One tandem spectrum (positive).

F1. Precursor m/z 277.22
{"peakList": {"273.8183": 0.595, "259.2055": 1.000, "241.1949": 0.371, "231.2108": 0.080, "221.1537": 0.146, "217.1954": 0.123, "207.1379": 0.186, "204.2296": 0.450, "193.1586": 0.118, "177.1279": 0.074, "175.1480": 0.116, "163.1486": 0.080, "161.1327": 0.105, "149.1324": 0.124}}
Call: No confident match or formula. Retention time: 16.6 min.

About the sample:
Mass spectrometer: LTQ Orbitrap
Medium: ISP-2 broth with sea salt
Run type: medium control
Method: LTQ Orbitrap positive mode
Data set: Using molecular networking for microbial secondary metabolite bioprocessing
